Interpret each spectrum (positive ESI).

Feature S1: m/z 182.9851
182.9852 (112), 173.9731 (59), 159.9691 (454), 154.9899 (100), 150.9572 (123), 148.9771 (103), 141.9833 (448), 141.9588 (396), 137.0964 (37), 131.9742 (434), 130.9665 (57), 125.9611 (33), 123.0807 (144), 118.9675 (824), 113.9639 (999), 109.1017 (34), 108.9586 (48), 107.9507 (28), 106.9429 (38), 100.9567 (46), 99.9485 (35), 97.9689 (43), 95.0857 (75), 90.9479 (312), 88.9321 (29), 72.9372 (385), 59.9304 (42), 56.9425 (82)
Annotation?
Likely iron adduct ion: FeC5H7N2O2+. Retention 7.3 min.

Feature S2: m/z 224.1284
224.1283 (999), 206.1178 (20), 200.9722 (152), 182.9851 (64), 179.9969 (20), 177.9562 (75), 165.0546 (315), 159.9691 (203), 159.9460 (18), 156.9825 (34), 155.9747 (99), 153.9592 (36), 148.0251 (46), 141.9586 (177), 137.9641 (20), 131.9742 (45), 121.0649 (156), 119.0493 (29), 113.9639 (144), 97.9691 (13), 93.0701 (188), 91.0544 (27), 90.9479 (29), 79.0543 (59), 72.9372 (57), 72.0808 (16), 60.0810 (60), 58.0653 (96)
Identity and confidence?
The ion is C12H18NO3+. Retention 8.0 min.

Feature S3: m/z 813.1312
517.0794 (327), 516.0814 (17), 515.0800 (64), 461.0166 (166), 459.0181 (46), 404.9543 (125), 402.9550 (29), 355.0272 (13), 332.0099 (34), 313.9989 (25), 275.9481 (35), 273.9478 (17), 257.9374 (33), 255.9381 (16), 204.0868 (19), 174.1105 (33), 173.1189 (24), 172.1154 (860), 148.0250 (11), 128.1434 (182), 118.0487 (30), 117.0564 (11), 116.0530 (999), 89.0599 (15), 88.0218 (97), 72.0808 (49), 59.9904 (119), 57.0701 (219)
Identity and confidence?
By mass alone: 128.1434 C8H18N+, 57.0701 C4H9+. No confident formula. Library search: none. Retention 8.7 min.

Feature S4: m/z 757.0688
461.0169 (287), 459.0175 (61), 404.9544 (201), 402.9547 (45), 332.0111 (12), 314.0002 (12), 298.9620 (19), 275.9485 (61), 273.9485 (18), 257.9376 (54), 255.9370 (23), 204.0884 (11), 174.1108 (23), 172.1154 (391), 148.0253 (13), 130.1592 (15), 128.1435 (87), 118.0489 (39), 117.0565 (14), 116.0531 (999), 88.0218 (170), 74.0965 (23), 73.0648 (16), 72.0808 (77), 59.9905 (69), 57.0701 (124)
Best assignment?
By mass alone: 128.1435 C8H18N+, 72.0808 C4H10N+, 57.0701 C4H9+. No confident formula. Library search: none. Retention 9.7 min.

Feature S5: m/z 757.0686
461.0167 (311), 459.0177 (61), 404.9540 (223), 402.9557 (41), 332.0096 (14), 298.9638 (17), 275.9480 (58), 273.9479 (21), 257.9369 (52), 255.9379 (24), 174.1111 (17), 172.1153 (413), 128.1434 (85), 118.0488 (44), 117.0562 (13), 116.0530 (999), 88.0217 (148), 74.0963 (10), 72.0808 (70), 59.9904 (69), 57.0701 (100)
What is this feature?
By mass alone: 128.1434 C8H18N+, 72.0808 C4H10N+, 57.0701 C4H9+. No confident formula. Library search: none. Retention 8.1 min.

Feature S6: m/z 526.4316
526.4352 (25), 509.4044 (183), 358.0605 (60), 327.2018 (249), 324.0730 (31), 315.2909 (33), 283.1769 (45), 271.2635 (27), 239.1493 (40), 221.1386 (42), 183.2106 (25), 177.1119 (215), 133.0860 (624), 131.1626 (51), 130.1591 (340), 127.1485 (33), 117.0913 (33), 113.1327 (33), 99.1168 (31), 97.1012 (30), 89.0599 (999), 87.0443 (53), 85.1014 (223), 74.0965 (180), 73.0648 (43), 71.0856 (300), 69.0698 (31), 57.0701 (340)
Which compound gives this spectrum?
Tentative composition C27H60NO8+. Retention 7.5 min.
Fragment ions: 526.4352 C27H60NO8+ (precursor); 509.4044 C27H57O8+; 327.2018 C14H31O8+; 87.0443 C4H7O2+; 85.1014 C6H13+; 73.0648 C4H9O+; 71.0856 C5H11+; 57.0701 C4H9+

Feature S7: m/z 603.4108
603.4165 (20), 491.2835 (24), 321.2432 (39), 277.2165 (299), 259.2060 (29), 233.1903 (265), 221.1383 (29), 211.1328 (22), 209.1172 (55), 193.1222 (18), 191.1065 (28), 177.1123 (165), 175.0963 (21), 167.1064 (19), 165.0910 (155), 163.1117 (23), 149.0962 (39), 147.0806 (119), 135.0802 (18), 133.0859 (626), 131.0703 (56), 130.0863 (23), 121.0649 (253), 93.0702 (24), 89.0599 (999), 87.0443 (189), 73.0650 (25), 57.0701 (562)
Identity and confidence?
Tentatively Igepal CA, CC(C)(C)CC(C)(C)c1ccc(OCCOCCOCCOCCOCCOCCOCCOCCOCCO)cc1 (C32H58O10, [M+H]+). Likely class: Benzene and substituted derivatives. Retention 8.3 min.
Fragment ions: 603.4165 C32H59O10+ (precursor); 277.2165 C18H29O2+; 233.1903 C16H25O+; 209.1172 C12H17O3+; 177.1123 C8H17O4+; 165.0910 C10H13O2+; 147.0806 C10H11O+; 133.0859 C6H13O3+; 131.0703 C6H11O3+; 121.0649 C8H9O+; 89.0599 C4H9O2+; 87.0443 C4H7O2+; 57.0701 C4H9+
Chance of each structure for C32H58O10 [M+H]+: Igepal CA, CC(C)(C)CC(C)(C)c1ccc(OCCOCCOCCOCCOCCOCCOCCOCCOCCO)cc1: 58%; other: 42%

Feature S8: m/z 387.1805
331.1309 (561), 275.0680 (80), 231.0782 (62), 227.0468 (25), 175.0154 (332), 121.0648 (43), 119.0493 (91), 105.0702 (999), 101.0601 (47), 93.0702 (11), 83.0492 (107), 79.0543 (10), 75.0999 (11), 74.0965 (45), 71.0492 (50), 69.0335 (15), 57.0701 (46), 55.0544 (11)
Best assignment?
Likely formula C22H26O6 ([M+H]+, ion C22H27O6+). Retention 6.8 min.
Fragment ions: 121.0648 C8H9O+; 119.0493 C8H7O+; 105.0702 C8H9+; 101.0601 C5H9O2+; 83.0492 C5H7O+; 71.0492 C4H7O+; 57.0701 C4H9+
Chance of each structure for C22H26O6 [M+H]+: Cc1ccc(C2OC3COC(c4ccc(C)cc4)OC3C(C(O)CO)O2)cc1: 51%; Cc1ccc(C2OCC(C(O)C(O)C3COC(c4ccc(C)cc4)O3)O2)cc1: 5%; other: 44%

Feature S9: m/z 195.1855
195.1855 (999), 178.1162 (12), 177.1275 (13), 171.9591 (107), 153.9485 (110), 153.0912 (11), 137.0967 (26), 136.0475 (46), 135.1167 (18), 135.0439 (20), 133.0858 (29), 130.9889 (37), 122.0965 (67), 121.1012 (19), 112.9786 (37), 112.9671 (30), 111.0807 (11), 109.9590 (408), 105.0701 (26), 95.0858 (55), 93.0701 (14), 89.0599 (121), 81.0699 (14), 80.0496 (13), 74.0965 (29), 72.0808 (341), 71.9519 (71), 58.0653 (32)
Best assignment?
By mass alone: 122.0965 C8H12N+, 95.0858 C7H11+, 74.0965 C4H12N+, 72.0808 C4H10N+, 58.0653 C3H8N+. No confident formula. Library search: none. Retention 6.7 min.

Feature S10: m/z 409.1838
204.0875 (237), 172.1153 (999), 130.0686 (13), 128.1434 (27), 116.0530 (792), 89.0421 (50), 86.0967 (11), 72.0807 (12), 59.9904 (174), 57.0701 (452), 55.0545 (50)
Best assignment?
By mass alone: 57.0701 C4H9+, 55.0545 C4H7+. No confident formula. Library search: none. Retention 8.5 min.

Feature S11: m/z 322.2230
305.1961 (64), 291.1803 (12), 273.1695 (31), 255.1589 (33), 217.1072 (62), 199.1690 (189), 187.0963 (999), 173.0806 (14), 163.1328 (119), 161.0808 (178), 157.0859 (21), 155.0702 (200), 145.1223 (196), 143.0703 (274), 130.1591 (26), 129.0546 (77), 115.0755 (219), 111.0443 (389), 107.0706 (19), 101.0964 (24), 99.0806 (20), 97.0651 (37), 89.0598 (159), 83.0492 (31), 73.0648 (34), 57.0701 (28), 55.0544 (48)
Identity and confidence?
The ion is C15H32NO6+. Retention 6.7 min.
Fragment ions: 305.1961 C15H29O6+; 199.1690 C12H23O2+; 163.1328 C8H19O3+; 161.0808 C7H13O4+; 155.0702 C8H11O3+; 145.1223 C8H17O2+; 143.0703 C7H11O3+; 129.0546 C6H9O3+; 115.0755 C6H11O2+; 111.0443 C6H7O2+; 89.0598 C4H9O2+; 55.0544 C4H7+

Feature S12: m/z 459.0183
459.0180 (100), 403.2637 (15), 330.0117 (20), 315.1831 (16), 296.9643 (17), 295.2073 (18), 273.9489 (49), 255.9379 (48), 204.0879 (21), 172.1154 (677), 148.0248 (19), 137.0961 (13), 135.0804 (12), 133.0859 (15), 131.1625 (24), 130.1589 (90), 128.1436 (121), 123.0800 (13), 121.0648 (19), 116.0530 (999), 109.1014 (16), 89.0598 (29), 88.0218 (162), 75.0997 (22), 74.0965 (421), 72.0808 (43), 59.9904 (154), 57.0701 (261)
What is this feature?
By mass alone: 130.1589 C8H20N+, 128.1436 C8H18N+, 74.0965 C4H12N+, 57.0701 C4H9+. No confident formula. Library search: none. Retention 7.0 min.

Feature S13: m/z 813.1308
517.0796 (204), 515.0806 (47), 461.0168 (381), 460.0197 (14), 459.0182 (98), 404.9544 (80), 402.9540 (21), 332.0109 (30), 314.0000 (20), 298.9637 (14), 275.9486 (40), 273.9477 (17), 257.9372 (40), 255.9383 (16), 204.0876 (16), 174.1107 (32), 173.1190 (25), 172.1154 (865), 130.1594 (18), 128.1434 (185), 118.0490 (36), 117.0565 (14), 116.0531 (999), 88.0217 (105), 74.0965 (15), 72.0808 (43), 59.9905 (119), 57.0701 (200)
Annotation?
By mass alone: 128.1434 C8H18N+, 57.0701 C4H9+. No confident formula. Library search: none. Retention 9.7 min.

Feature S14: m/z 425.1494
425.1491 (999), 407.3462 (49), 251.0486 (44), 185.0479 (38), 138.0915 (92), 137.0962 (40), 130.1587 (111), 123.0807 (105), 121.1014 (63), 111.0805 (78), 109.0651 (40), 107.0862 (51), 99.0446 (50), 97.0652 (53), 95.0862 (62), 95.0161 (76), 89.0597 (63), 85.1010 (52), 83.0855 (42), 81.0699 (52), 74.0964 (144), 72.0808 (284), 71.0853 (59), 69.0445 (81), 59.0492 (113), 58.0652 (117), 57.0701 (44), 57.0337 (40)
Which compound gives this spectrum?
By mass alone: 138.0915 C8H12NO+, 137.0962 C9H13O+, 130.1587 C8H20N+, 123.0807 C8H11O+, 121.1014 C9H13+, 111.0805 C7H11O+, 109.0651 C7H9O+, 107.0862 C8H11+, 99.0446 C5H7O2+, 97.0652 C6H9O+, 95.0862 C7H11+, 89.0597 C4H9O2+, 85.1010 C6H13+, 83.0855 C6H11+, 81.0699 C6H9+, 74.0964 C4H12N+, 72.0808 C4H10N+, 71.0853 C5H11+, 69.0445 C3H5N2+, 59.0492 C3H7O+, 58.0652 C3H8N+, 57.0701 C4H9+, 57.0337 C3H5O+. Often a marker: 89.0597 (polyethylene glycol unit); isomers are possible. Tentative formulas, best first: C18H25N4O6S+ (96% of fragment height). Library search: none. Retention 6.8 min.

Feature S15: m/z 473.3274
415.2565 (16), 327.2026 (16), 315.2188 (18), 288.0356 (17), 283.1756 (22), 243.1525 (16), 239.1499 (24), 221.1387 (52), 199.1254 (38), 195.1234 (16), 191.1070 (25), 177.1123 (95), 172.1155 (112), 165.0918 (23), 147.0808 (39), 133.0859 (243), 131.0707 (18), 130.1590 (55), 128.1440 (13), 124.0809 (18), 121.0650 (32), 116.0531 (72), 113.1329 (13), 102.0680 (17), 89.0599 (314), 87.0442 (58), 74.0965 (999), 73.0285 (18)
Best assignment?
Tentative composition C29H45O5+. Much of the strong signal is not assigned to this ion. Retention 7.4 min.

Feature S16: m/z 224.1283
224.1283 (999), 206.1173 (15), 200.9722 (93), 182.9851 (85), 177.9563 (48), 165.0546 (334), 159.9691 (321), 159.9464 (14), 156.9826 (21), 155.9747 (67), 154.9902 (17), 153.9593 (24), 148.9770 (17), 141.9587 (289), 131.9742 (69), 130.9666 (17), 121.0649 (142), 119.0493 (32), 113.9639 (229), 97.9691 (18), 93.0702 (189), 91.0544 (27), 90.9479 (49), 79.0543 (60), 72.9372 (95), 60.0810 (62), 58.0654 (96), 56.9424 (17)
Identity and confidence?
The ion is C12H18NO3+. This scan alone may not settle the call. Retention 7.3 min.

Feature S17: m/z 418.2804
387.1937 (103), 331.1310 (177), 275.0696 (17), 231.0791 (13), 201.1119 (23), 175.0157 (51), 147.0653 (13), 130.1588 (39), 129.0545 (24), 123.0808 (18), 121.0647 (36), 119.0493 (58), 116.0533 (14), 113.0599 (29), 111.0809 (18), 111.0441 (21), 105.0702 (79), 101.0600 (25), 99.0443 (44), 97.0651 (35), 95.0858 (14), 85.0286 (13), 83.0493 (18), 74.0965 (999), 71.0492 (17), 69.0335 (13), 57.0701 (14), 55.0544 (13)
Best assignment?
By mass alone: 105.0702 C8H9+, 74.0965 C4H12N+. Tentative formulas, best first: C21H40NO7+ (77% of fragment height). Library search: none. Retention 6.8 min.

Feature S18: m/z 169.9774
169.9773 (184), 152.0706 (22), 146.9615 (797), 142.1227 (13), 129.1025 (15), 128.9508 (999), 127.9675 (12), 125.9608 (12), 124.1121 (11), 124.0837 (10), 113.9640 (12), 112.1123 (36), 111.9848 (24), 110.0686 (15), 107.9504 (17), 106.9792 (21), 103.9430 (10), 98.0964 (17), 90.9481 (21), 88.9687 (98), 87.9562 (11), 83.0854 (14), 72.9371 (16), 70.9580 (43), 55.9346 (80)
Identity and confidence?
Reads as inorganic or metal-containing ion. Retention 6.5 min.

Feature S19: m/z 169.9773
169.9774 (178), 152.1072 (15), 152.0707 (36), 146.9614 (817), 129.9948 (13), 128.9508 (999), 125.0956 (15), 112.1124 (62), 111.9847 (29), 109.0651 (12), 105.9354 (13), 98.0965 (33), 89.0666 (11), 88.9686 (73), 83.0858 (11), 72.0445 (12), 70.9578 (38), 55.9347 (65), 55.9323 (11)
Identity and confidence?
Reads as inorganic or metal-containing ion. Retention 7.3 min.

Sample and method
Study organism: Cyanobacteria
MS platform: Q Exactive
Preparation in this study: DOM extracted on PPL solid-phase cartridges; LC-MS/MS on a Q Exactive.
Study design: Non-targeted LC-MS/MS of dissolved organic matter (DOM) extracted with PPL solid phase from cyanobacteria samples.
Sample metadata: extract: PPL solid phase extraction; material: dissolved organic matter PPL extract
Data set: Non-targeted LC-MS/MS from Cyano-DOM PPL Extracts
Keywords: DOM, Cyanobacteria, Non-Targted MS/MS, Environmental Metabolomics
